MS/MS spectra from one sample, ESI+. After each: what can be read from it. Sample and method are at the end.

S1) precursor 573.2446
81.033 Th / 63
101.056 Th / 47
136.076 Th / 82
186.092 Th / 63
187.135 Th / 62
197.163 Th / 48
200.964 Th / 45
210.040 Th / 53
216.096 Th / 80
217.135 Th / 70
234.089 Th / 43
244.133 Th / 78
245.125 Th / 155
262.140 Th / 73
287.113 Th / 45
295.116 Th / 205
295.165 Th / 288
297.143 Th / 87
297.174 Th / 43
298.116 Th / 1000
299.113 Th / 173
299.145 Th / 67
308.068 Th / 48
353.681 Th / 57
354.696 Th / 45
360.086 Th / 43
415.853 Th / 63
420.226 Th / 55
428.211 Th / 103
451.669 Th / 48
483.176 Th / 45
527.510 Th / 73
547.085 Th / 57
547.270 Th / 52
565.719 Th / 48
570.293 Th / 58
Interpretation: Tentative composition C28H34N6NaO6+. Another ion of the same compound would help confirm this. Confidence 0.67. RT 1.1 min.
Assigned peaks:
81.033 = C5H5O+
136.076 = C8H10NO+
244.133 = C15H18NO2+
297.174 = C10H25N4O6+
360.086 = C21H14NO5+

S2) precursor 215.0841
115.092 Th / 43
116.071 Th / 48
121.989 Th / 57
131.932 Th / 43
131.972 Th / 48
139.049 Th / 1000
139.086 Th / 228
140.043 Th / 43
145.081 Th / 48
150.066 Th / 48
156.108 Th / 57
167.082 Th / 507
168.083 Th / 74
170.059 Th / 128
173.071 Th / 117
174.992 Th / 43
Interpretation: By mass alone: 139.049 C6H7N2O2+. Formula candidates: C9H15N2O2S+ (54% of fragment height). RT 1.9 min.

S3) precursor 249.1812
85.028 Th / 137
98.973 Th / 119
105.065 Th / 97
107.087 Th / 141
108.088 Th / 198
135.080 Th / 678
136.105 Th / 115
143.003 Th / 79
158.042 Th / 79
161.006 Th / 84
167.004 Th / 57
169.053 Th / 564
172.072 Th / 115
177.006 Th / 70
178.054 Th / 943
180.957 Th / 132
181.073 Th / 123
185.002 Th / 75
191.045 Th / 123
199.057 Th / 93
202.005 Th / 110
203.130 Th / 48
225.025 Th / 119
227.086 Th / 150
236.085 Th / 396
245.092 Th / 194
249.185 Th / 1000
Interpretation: By mass alone: 105.065 C3H9N2O2+, 85.028 C4H5O2+. RT 3.9 min.

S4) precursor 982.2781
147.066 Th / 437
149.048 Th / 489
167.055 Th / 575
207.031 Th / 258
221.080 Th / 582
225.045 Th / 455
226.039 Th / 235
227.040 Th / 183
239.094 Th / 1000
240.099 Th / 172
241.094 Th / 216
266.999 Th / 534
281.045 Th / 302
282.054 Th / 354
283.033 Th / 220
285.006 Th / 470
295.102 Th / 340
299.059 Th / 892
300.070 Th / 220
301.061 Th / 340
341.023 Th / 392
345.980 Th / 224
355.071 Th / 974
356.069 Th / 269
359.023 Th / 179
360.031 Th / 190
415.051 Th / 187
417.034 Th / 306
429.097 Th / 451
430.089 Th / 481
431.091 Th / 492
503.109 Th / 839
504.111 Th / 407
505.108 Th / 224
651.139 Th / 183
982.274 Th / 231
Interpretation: Likely siloxane background ion. Confidence 0.95. RT 9.1 min.

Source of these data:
Instrument: maXis
Study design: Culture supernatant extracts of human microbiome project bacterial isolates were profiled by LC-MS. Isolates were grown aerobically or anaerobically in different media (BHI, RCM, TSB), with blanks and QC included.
Run type: blank
Method: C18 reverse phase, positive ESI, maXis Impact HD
Dataset: HMP cultures full set
MassIVE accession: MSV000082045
